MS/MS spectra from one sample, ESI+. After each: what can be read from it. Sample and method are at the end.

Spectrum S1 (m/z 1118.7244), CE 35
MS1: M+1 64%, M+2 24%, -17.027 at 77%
409.279 → 15
594.459 → 35
664.336 → 30
677.652 → 68
807.457 → 27
908.816 → 11
1033.731 → 100
1090.684 → 20 C58H92N9O11+
Assignment: Best ion formula, uncertain: C60H96N9O11+. This ion alone may not settle the call. (p = 0.73). tR 35.7 min.

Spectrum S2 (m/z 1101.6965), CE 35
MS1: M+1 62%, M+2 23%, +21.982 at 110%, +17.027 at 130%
339.152 → 5
391.333 → 3
485.322 → 17
486.276 → 7
504.395 → 3
598.296 → 2
607.359 → 6
632.358 → 4
647.257 → 29
665.242 → 100 C33H37N4O11+
873.725 → 3
891.444 → 7
892.329 → 6
970.471 → 8
988.470 → 4
1043.495 → 16
1073.588 → 3
1083.557 → 27
Assignment: [M+H]+ of C60H92N8O11; a weak lead is Aureobasidin A, CCC(C)C1NC(=O)C2CCCN2C(=O)C(Cc2ccccc2)N(C)C(=O)C(Cc2ccccc2)NC(=O)C(C(C)C)N(C)C(=O)C(C(C)CC)OC(=O)C(C(C)(C)O)N(C)C(=O)C(CC(C)C)NC(=O)C(C(C)C)N(C)C1=O or something close to it. (p = 0.56). tR 35.7 min.
Ranked candidates for C60H92N8O11 [M+H]+: 56% Aureobasidin A, CCC(C)C1NC(=O)C2CCCN2C(=O)C(Cc2ccccc2)N(C)C(=O)C(Cc2ccccc2)NC(=O)C(C(C)C)N(C)C(=O)C(C(C)CC)OC(=O)C(C(C)(C)O)N(C)C(=O)C(CC(C)C)NC(=O)C(C(C)C)N(C)C1=O; 44% other

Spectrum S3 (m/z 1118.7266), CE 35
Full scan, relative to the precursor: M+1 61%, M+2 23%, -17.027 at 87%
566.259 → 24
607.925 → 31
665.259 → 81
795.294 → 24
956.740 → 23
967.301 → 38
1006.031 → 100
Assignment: Ion formula C60H96N9O11+; adduct and structure open. This ion alone may not settle the call. Much of the strong signal is not assigned to this ion. tR 35.7 min.

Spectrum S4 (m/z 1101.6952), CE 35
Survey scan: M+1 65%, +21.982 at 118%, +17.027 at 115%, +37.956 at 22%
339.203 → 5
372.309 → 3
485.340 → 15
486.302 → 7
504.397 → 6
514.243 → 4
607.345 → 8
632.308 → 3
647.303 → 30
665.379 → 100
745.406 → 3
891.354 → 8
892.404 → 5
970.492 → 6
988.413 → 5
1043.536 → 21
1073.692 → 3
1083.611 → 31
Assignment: [M+H]+ of C60H92N8O11; a weak lead is Aureobasidin A, CCC(C)C1NC(=O)C2CCCN2C(=O)C(Cc2ccccc2)N(C)C(=O)C(Cc2ccccc2)NC(=O)C(C(C)C)N(C)C(=O)C(C(C)CC)OC(=O)C(C(C)(C)O)N(C)C(=O)C(CC(C)C)NC(=O)C(C(C)C)N(C)C1=O or something close to it. (p = 0.56). tR 35.7 min.
Ranked candidates for C60H92N8O11 [M+H]+: 56% Aureobasidin A, CCC(C)C1NC(=O)C2CCCN2C(=O)C(Cc2ccccc2)N(C)C(=O)C(Cc2ccccc2)NC(=O)C(C(C)C)N(C)C(=O)C(C(C)CC)OC(=O)C(C(C)(C)O)N(C)C(=O)C(CC(C)C)NC(=O)C(C(C)C)N(C)C1=O; 44% other

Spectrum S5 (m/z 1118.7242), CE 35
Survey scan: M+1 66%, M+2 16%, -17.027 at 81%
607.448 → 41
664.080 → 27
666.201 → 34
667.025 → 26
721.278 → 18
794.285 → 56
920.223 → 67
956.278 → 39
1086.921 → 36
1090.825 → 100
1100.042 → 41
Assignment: Best ion formula, uncertain: C60H96N9O11+. This ion alone may not settle the call. Much of the strong signal is not assigned to this ion. tR 35.7 min.

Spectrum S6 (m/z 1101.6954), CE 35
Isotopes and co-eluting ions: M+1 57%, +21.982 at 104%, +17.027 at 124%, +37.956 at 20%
339.190 → 5
391.332 → 5
485.311 → 24
486.320 → 7
504.296 → 6
514.281 → 4
598.337 → 4
607.171 → 8 C29H27N4O11+
647.312 → 29
665.256 → 100 C32H37N6O10+
745.258 → 5
859.322 → 4
891.441 → 8
892.440 → 8
970.378 → 7
988.515 → 5
1043.460 → 18
1083.578 → 34
Assignment: [M+H]+ of C60H92N8O11; a weak lead is Aureobasidin A, CCC(C)C1NC(=O)C2CCCN2C(=O)C(Cc2ccccc2)N(C)C(=O)C(Cc2ccccc2)NC(=O)C(C(C)C)N(C)C(=O)C(C(C)CC)OC(=O)C(C(C)(C)O)N(C)C(=O)C(CC(C)C)NC(=O)C(C(C)C)N(C)C1=O or something close to it. (p = 0.56). tR 35.8 min.
Ranked candidates for C60H92N8O11 [M+H]+: 56% Aureobasidin A, CCC(C)C1NC(=O)C2CCCN2C(=O)C(Cc2ccccc2)N(C)C(=O)C(Cc2ccccc2)NC(=O)C(C(C)C)N(C)C(=O)C(C(C)CC)OC(=O)C(C(C)(C)O)N(C)C(=O)C(CC(C)C)NC(=O)C(C(C)C)N(C)C1=O; 44% other

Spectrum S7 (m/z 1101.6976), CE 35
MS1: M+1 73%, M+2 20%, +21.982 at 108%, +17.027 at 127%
339.142 → 4
391.406 → 2
485.301 → 14
486.286 → 9
504.187 → 4
514.210 → 3
598.424 → 2
607.338 → 9
632.058 → 2
647.394 → 28
665.290 → 100
745.325 → 4
891.461 → 7 C45H63N8O11+
892.433 → 4
970.338 → 7
988.407 → 3
1043.458 → 18
1083.544 → 30
Assignment: [M+H]+ of C60H92N8O11; a weak lead is Aureobasidin A, CCC(C)C1NC(=O)C2CCCN2C(=O)C(Cc2ccccc2)N(C)C(=O)C(Cc2ccccc2)NC(=O)C(C(C)C)N(C)C(=O)C(C(C)CC)OC(=O)C(C(C)(C)O)N(C)C(=O)C(CC(C)C)NC(=O)C(C(C)C)N(C)C1=O or something close to it. A better scan would help confirm this. (p = 0.52). tR 35.8 min.
Ranked candidates for C60H92N8O11 [M+H]+: 52% Aureobasidin A, CCC(C)C1NC(=O)C2CCCN2C(=O)C(Cc2ccccc2)N(C)C(=O)C(Cc2ccccc2)NC(=O)C(C(C)C)N(C)C(=O)C(C(C)CC)OC(=O)C(C(C)(C)O)N(C)C(=O)C(CC(C)C)NC(=O)C(C(C)C)N(C)C1=O; 3% CCC(C)C1OC(=O)C(C(C)(C)O)N(C)C(=O)C(CC(C)C)NC(=O)C(C(C)C)N(C)C(=O)C(CC(C)C)NC(=O)C2CCCN2C(=O)C(Cc2ccccc2)N(C)C(=O)C(Cc2ccccc2)NC(=O)C(C(C)C)N(C)C1=O; 45% other

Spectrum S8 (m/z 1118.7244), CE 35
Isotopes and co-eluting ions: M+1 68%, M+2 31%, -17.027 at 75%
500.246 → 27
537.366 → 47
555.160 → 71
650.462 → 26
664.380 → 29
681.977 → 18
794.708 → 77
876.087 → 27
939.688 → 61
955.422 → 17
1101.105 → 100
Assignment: Best ion formula, uncertain: C60H96N9O11+. This ion alone may not settle the call. Much of the strong signal is not assigned to this ion. tR 35.8 min.

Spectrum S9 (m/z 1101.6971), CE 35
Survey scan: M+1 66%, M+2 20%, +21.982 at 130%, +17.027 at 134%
339.225 → 6
485.265 → 21
486.266 → 6
504.250 → 6
536.191 → 3
598.358 → 4
607.254 → 13
632.343 → 4
647.378 → 34
665.280 → 100 C34H41N4O10+
745.371 → 4
891.367 → 6
892.390 → 8
970.405 → 7
988.500 → 5
1043.336 → 18
1073.525 → 4
1083.632 → 30
Assignment: [M+H]+ of C60H92N8O11; a weak lead is Aureobasidin A, CCC(C)C1NC(=O)C2CCCN2C(=O)C(Cc2ccccc2)N(C)C(=O)C(Cc2ccccc2)NC(=O)C(C(C)C)N(C)C(=O)C(C(C)CC)OC(=O)C(C(C)(C)O)N(C)C(=O)C(CC(C)C)NC(=O)C(C(C)C)N(C)C1=O or something close to it. (p = 0.56). tR 35.8 min.
Ranked candidates for C60H92N8O11 [M+H]+: 56% Aureobasidin A, CCC(C)C1NC(=O)C2CCCN2C(=O)C(Cc2ccccc2)N(C)C(=O)C(Cc2ccccc2)NC(=O)C(C(C)C)N(C)C(=O)C(C(C)CC)OC(=O)C(C(C)(C)O)N(C)C(=O)C(CC(C)C)NC(=O)C(C(C)C)N(C)C1=O; 44% other

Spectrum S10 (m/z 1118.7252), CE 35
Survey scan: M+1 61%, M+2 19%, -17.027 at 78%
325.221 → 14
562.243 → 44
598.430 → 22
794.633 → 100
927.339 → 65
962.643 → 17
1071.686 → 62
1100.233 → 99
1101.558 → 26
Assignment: Best ion formula, uncertain: C60H96N9O11+. This ion alone may not settle the call. Much of the strong signal is not assigned to this ion. tR 35.8 min.

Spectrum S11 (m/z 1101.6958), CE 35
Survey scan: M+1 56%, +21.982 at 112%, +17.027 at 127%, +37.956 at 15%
339.252 → 6
485.257 → 18
486.164 → 9
504.255 → 4
514.233 → 2
536.275 → 3
607.317 → 10
647.379 → 29
665.249 → 100 C33H37N4O11+
712.514 → 3
745.339 → 5
891.299 → 6
892.387 → 8
970.543 → 7
988.418 → 4
1043.444 → 20
1073.544 → 3
1083.654 → 35
Assignment: [M+H]+ of C60H92N8O11; a weak lead is Aureobasidin A, CCC(C)C1NC(=O)C2CCCN2C(=O)C(Cc2ccccc2)N(C)C(=O)C(Cc2ccccc2)NC(=O)C(C(C)C)N(C)C(=O)C(C(C)CC)OC(=O)C(C(C)(C)O)N(C)C(=O)C(CC(C)C)NC(=O)C(C(C)C)N(C)C1=O or something close to it. Likely class: Peptidomimetics. A better scan would help confirm this. (p = 0.52). tR 35.9 min.
Ranked candidates for C60H92N8O11 [M+H]+: 52% Aureobasidin A, CCC(C)C1NC(=O)C2CCCN2C(=O)C(Cc2ccccc2)N(C)C(=O)C(Cc2ccccc2)NC(=O)C(C(C)C)N(C)C(=O)C(C(C)CC)OC(=O)C(C(C)(C)O)N(C)C(=O)C(CC(C)C)NC(=O)C(C(C)C)N(C)C1=O; 11% CCC(C)C1OC(=O)C(C(C)(C)O)N(C)C(=O)C(CC(C)C)NC(=O)C(C(C)C)N(C)C(=O)C(CC(C)C)NC(=O)C2CCCN2C(=O)C(Cc2ccccc2)N(C)C(=O)C(Cc2ccccc2)NC(=O)C(C(C)C)N(C)C1=O; 5% CCC(C)C1N=C(O)C2CCCN2C(=O)C(C(O)c2ccccc2)N(C)C(=O)C(Cc2ccccc2)N=C(O)C(C(C)C)N(C)C(=O)C(C(C)CC)OC(=O)C(C(C)C)N(C)C(=O)C(CC(C)C)N=C(O)C(C(C)C)N(C)C1=O; 5% CCC(C)C1NC(=O)C2CCCN2C(=O)C(Cc2ccccc2)N(C)C(=O)C(Cc2ccccc2)NC(=O)C(C(C)C)N(C)C(=O)C(C(C)CC)OC(=O)C(C(O)CC)N(C)C(=O)C(CC(C)C)NC(=O)C(C(C)C)N(C)C1=O; 3% CCC(C)C1NC(=O)C2CCCN2C(=O)C(Cc2ccccc2)N(C)C(=O)C(Cc2ccccc2)NC(=O)C(C(C)C)N(C)C(=O)C(C(C)CC)OC(=O)C(C(C)CO)N(C)C(=O)C(CC(C)C)NC(=O)C(C(C)C)N(C)C1=O; 24% other

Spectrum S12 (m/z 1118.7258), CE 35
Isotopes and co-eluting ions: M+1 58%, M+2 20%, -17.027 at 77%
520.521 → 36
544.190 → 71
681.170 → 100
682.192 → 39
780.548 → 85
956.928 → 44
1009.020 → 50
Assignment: Best ion formula, uncertain: C60H96N9O11+. This ion alone may not settle the call. Much of the strong signal is not assigned to this ion. tR 35.9 min.

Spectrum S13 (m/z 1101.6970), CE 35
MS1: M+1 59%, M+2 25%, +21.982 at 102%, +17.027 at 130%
339.249 → 5
357.065 → 5
485.312 → 24
486.321 → 10
504.215 → 4
607.249 → 8
632.424 → 3
647.298 → 31
665.329 → 100
745.390 → 4
891.498 → 7 C46H67N8O10+
892.352 → 6
970.417 → 5
988.524 → 4
1042.908 → 3
1043.572 → 16
1073.474 → 3
1083.684 → 37 C60H91N8O10+
Assignment: [M+H]+ of C60H92N8O11; a weak lead is Aureobasidin A, CCC(C)C1NC(=O)C2CCCN2C(=O)C(Cc2ccccc2)N(C)C(=O)C(Cc2ccccc2)NC(=O)C(C(C)C)N(C)C(=O)C(C(C)CC)OC(=O)C(C(C)(C)O)N(C)C(=O)C(CC(C)C)NC(=O)C(C(C)C)N(C)C1=O or something close to it. A better scan would help confirm this. (p = 0.52). tR 35.9 min.
Ranked candidates for C60H92N8O11 [M+H]+: 52% Aureobasidin A, CCC(C)C1NC(=O)C2CCCN2C(=O)C(Cc2ccccc2)N(C)C(=O)C(Cc2ccccc2)NC(=O)C(C(C)C)N(C)C(=O)C(C(C)CC)OC(=O)C(C(C)(C)O)N(C)C(=O)C(CC(C)C)NC(=O)C(C(C)C)N(C)C1=O; 5% CCC(C)C1OC(=O)C(C(C)(C)O)N(C)C(=O)C(CC(C)C)NC(=O)C(C(C)C)N(C)C(=O)C(CC(C)C)NC(=O)C2CCCN2C(=O)C(Cc2ccccc2)N(C)C(=O)C(Cc2ccccc2)NC(=O)C(C(C)C)N(C)C1=O; 3% CCC(C)C1NC(=O)C2CCCN2C(=O)C(Cc2ccccc2)N(C)C(=O)C(Cc2ccccc2)NC(=O)C(C(C)C)N(C)C(=O)C(C(C)CC)OC(=O)C(C(O)CC)N(C)C(=O)C(CC(C)C)NC(=O)C(C(C)C)N(C)C1=O; 40% other

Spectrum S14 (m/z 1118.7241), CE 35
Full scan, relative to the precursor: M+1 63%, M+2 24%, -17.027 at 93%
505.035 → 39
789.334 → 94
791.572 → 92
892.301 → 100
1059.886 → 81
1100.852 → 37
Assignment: Best ion formula, uncertain: C60H96N9O11+. This ion alone may not settle the call. Much of the strong signal is not assigned to this ion. tR 36.0 min.

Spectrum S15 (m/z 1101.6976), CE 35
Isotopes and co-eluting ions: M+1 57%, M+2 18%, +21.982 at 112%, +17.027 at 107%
339.268 → 5
372.266 → 2
485.303 → 20
486.375 → 8
504.195 → 5
514.145 → 4
598.297 → 2
607.330 → 11
632.389 → 2
647.353 → 29
665.319 → 100
745.239 → 3
891.467 → 8 C45H63N8O11+
892.437 → 7
970.529 → 4
988.506 → 3
1043.423 → 17
1083.591 → 33
Assignment: [M+H]+ of C60H92N8O11; a weak lead is Aureobasidin A, CCC(C)C1NC(=O)C2CCCN2C(=O)C(Cc2ccccc2)N(C)C(=O)C(Cc2ccccc2)NC(=O)C(C(C)C)N(C)C(=O)C(C(C)CC)OC(=O)C(C(C)(C)O)N(C)C(=O)C(CC(C)C)NC(=O)C(C(C)C)N(C)C1=O or something close to it. A better scan would help confirm this. (p = 0.52). tR 36.0 min.
Ranked candidates for C60H92N8O11 [M+H]+: 52% Aureobasidin A, CCC(C)C1NC(=O)C2CCCN2C(=O)C(Cc2ccccc2)N(C)C(=O)C(Cc2ccccc2)NC(=O)C(C(C)C)N(C)C(=O)C(C(C)CC)OC(=O)C(C(C)(C)O)N(C)C(=O)C(CC(C)C)NC(=O)C(C(C)C)N(C)C1=O; 5% CCC(C)C1OC(=O)C(C(C)(C)O)N(C)C(=O)C(CC(C)C)NC(=O)C(C(C)C)N(C)C(=O)C(CC(C)C)NC(=O)C2CCCN2C(=O)C(Cc2ccccc2)N(C)C(=O)C(Cc2ccccc2)NC(=O)C(C(C)C)N(C)C1=O; 3% CCC(C)C1NC(=O)C2CCCN2C(=O)C(Cc2ccccc2)N(C)C(=O)C(Cc2ccccc2)NC(=O)C(C(C)C)N(C)C(=O)C(C(C)CC)OC(=O)C(C(O)CC)N(C)C(=O)C(CC(C)C)NC(=O)C(C(C)C)N(C)C1=O; 40% other

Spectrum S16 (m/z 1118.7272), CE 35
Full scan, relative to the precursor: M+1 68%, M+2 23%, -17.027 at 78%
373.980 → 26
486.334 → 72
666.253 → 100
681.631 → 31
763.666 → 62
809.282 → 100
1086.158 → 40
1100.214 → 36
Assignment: Best ion formula, uncertain: C60H96N9O11+. This ion alone may not settle the call. tR 36.0 min.

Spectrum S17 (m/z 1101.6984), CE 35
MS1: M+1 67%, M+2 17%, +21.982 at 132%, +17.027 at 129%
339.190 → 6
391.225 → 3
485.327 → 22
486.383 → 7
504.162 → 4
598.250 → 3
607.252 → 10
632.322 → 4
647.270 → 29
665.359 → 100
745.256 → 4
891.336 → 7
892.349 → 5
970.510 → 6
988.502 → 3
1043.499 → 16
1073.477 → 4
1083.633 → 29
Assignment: [M+H]+ of C60H92N8O11; a weak lead is Aureobasidin A, CCC(C)C1NC(=O)C2CCCN2C(=O)C(Cc2ccccc2)N(C)C(=O)C(Cc2ccccc2)NC(=O)C(C(C)C)N(C)C(=O)C(C(C)CC)OC(=O)C(C(C)(C)O)N(C)C(=O)C(CC(C)C)NC(=O)C(C(C)C)N(C)C1=O or something close to it. A better scan would help confirm this. (p = 0.52). tR 36.0 min.
Ranked candidates for C60H92N8O11 [M+H]+: 52% Aureobasidin A, CCC(C)C1NC(=O)C2CCCN2C(=O)C(Cc2ccccc2)N(C)C(=O)C(Cc2ccccc2)NC(=O)C(C(C)C)N(C)C(=O)C(C(C)CC)OC(=O)C(C(C)(C)O)N(C)C(=O)C(CC(C)C)NC(=O)C(C(C)C)N(C)C1=O; 5% CCC(C)C1OC(=O)C(C(C)(C)O)N(C)C(=O)C(CC(C)C)NC(=O)C(C(C)C)N(C)C(=O)C(CC(C)C)NC(=O)C2CCCN2C(=O)C(Cc2ccccc2)N(C)C(=O)C(Cc2ccccc2)NC(=O)C(C(C)C)N(C)C1=O; 3% CCC(C)C1NC(=O)C2CCCN2C(=O)C(Cc2ccccc2)N(C)C(=O)C(Cc2ccccc2)NC(=O)C(C(C)C)N(C)C(=O)C(C(C)CC)OC(=O)C(C(O)CC)N(C)C(=O)C(CC(C)C)NC(=O)C(C(C)C)N(C)C1=O; 40% other

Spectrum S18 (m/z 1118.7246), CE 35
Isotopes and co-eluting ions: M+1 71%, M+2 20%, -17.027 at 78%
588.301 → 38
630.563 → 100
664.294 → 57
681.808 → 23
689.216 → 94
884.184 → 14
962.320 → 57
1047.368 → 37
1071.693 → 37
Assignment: Best ion formula, uncertain: C60H96N9O11+. This ion alone may not settle the call. Much of the strong signal is not assigned to this ion. tR 36.0 min.

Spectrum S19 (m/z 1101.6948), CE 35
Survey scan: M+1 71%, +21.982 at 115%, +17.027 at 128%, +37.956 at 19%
339.162 → 5
391.268 → 4
485.242 → 20
486.252 → 6
504.246 → 5
514.370 → 4
607.308 → 10
632.362 → 3
647.302 → 25
665.256 → 100 C32H37N6O10+
834.388 → 3
891.334 → 5
892.368 → 5
970.431 → 6
988.566 → 4
1043.532 → 14
1073.485 → 3
1083.606 → 28
Assignment: [M+H]+ of C60H92N8O11; a weak lead is Aureobasidin A, CCC(C)C1NC(=O)C2CCCN2C(=O)C(Cc2ccccc2)N(C)C(=O)C(Cc2ccccc2)NC(=O)C(C(C)C)N(C)C(=O)C(C(C)CC)OC(=O)C(C(C)(C)O)N(C)C(=O)C(CC(C)C)NC(=O)C(C(C)C)N(C)C1=O or something close to it. (p = 0.62). tR 36.0 min.
Ranked candidates for C60H92N8O11 [M+H]+: 62% Aureobasidin A, CCC(C)C1NC(=O)C2CCCN2C(=O)C(Cc2ccccc2)N(C)C(=O)C(Cc2ccccc2)NC(=O)C(C(C)C)N(C)C(=O)C(C(C)CC)OC(=O)C(C(C)(C)O)N(C)C(=O)C(CC(C)C)NC(=O)C(C(C)C)N(C)C1=O; 38% other

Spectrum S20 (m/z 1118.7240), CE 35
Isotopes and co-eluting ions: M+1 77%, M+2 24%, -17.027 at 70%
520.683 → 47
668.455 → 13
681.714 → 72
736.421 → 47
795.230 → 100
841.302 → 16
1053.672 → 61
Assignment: Best ion formula, uncertain: C60H96N9O11+. This ion alone may not settle the call. tR 36.1 min.

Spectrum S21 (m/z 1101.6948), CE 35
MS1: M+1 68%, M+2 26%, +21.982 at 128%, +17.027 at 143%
339.223 → 6
391.227 → 3
485.263 → 17
486.257 → 9
514.255 → 3
607.347 → 10
646.851 → 5
647.457 → 26
665.337 → 100
745.173 → 3
859.505 → 3
891.387 → 10
892.503 → 4 C48H70N5O11+
970.546 → 5 C54H76N5O11+
988.438 → 3
1043.418 → 19
1073.507 → 3
1083.608 → 27
Assignment: [M+H]+ of C60H92N8O11; a weak lead is Aureobasidin A, CCC(C)C1NC(=O)C2CCCN2C(=O)C(Cc2ccccc2)N(C)C(=O)C(Cc2ccccc2)NC(=O)C(C(C)C)N(C)C(=O)C(C(C)CC)OC(=O)C(C(C)(C)O)N(C)C(=O)C(CC(C)C)NC(=O)C(C(C)C)N(C)C1=O or something close to it. (p = 0.56). tR 36.1 min.
Ranked candidates for C60H92N8O11 [M+H]+: 56% Aureobasidin A, CCC(C)C1NC(=O)C2CCCN2C(=O)C(Cc2ccccc2)N(C)C(=O)C(Cc2ccccc2)NC(=O)C(C(C)C)N(C)C(=O)C(C(C)CC)OC(=O)C(C(C)(C)O)N(C)C(=O)C(CC(C)C)NC(=O)C(C(C)C)N(C)C1=O; 44% other

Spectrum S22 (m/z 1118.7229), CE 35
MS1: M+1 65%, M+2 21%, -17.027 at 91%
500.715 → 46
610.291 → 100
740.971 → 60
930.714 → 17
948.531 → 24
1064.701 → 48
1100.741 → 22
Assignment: Best ion formula, uncertain: C60H96N9O11+. This ion alone may not settle the call. Much of the strong signal is not assigned to this ion. tR 36.1 min.

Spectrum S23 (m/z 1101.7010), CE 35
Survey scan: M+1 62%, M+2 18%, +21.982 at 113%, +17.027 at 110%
339.284 → 5
391.163 → 3
485.316 → 19
486.268 → 6
504.282 → 5
598.379 → 3
607.193 → 8
632.373 → 2
647.250 → 26
665.342 → 100
745.434 → 3
891.478 → 8 C47H67N6O11+
892.366 → 3
970.451 → 4
988.384 → 4
1043.442 → 18
1073.469 → 4
1083.575 → 32
Assignment: [M+H]+ of C60H92N8O11; a weak lead is Aureobasidin A, CCC(C)C1NC(=O)C2CCCN2C(=O)C(Cc2ccccc2)N(C)C(=O)C(Cc2ccccc2)NC(=O)C(C(C)C)N(C)C(=O)C(C(C)CC)OC(=O)C(C(C)(C)O)N(C)C(=O)C(CC(C)C)NC(=O)C(C(C)C)N(C)C1=O or something close to it. A better scan would help confirm this. (p = 0.52). tR 36.1 min.
Ranked candidates for C60H92N8O11 [M+H]+: 52% Aureobasidin A, CCC(C)C1NC(=O)C2CCCN2C(=O)C(Cc2ccccc2)N(C)C(=O)C(Cc2ccccc2)NC(=O)C(C(C)C)N(C)C(=O)C(C(C)CC)OC(=O)C(C(C)(C)O)N(C)C(=O)C(CC(C)C)NC(=O)C(C(C)C)N(C)C1=O; 5% CCC(C)C1OC(=O)C(C(C)(C)O)N(C)C(=O)C(CC(C)C)NC(=O)C(C(C)C)N(C)C(=O)C(CC(C)C)NC(=O)C2CCCN2C(=O)C(Cc2ccccc2)N(C)C(=O)C(Cc2ccccc2)NC(=O)C(C(C)C)N(C)C1=O; 3% CCC(C)C1NC(=O)C2CCCN2C(=O)C(Cc2ccccc2)N(C)C(=O)C(Cc2ccccc2)NC(=O)C(C(C)C)N(C)C(=O)C(C(C)CC)OC(=O)C(C(O)CC)N(C)C(=O)C(CC(C)C)NC(=O)C(C(C)C)N(C)C1=O; 40% other

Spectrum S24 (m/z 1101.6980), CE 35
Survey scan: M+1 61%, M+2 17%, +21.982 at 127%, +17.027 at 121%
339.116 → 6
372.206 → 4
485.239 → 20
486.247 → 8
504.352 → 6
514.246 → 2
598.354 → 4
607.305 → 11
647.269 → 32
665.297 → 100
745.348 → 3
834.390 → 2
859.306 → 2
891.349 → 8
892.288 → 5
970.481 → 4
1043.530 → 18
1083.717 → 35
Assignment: [M+H]+ of C60H92N8O11; a weak lead is Aureobasidin A, CCC(C)C1NC(=O)C2CCCN2C(=O)C(Cc2ccccc2)N(C)C(=O)C(Cc2ccccc2)NC(=O)C(C(C)C)N(C)C(=O)C(C(C)CC)OC(=O)C(C(C)(C)O)N(C)C(=O)C(CC(C)C)NC(=O)C(C(C)C)N(C)C1=O or something close to it. Likely class: Peptidomimetics. A better scan would help confirm this. (p = 0.52). tR 36.1 min.
Ranked candidates for C60H92N8O11 [M+H]+: 52% Aureobasidin A, CCC(C)C1NC(=O)C2CCCN2C(=O)C(Cc2ccccc2)N(C)C(=O)C(Cc2ccccc2)NC(=O)C(C(C)C)N(C)C(=O)C(C(C)CC)OC(=O)C(C(C)(C)O)N(C)C(=O)C(CC(C)C)NC(=O)C(C(C)C)N(C)C1=O; 9% CCC(C)C1OC(=O)C(C(C)(C)O)N(C)C(=O)C(CC(C)C)NC(=O)C(C(C)C)N(C)C(=O)C(CC(C)C)NC(=O)C2CCCN2C(=O)C(Cc2ccccc2)N(C)C(=O)C(Cc2ccccc2)NC(=O)C(C(C)C)N(C)C1=O; 5% CCC(C)C1NC(=O)C2CCCN2C(=O)C(Cc2ccccc2)N(C)C(=O)C(Cc2ccccc2)NC(=O)C(C(C)C)N(C)C(=O)C(C(C)CC)OC(=O)C(C(O)CC)N(C)C(=O)C(CC(C)C)NC(=O)C(C(C)C)N(C)C1=O; 3% CCC(C)C1N=C(O)C2CCCN2C(=O)C(C(O)c2ccccc2)N(C)C(=O)C(Cc2ccccc2)N=C(O)C(C(C)C)N(C)C(=O)C(C(C)CC)OC(=O)C(C(C)C)N(C)C(=O)C(CC(C)C)N=C(O)C(C(C)C)N(C)C1=O; 3% CCC(C)C1NC(=O)C2CCCN2C(=O)C(Cc2ccccc2)N(C)C(=O)C(Cc2ccccc2)NC(=O)C(C(C)C)N(C)C(=O)C(C(C)CC)OC(=O)C(C(C)CO)N(C)C(=O)C(CC(C)C)NC(=O)C(C(C)C)N(C)C1=O; 28% other

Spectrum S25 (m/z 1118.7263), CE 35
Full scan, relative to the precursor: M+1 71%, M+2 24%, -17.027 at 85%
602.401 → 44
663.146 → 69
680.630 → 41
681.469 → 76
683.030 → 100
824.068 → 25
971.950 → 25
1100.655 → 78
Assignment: Best ion formula, uncertain: C60H96N9O11+. This ion alone may not settle the call. Much of the strong signal is not assigned to this ion. tR 36.2 min.

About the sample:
Study organism: Brassica oleracea var. capitata
Mass spectrometer: LTQ-FT (Thermo Fisher Scientific)
Sample: tissue: leaf; organism: Brassica oleracea var. capitata; cultivar: YR Tenkuu
Study: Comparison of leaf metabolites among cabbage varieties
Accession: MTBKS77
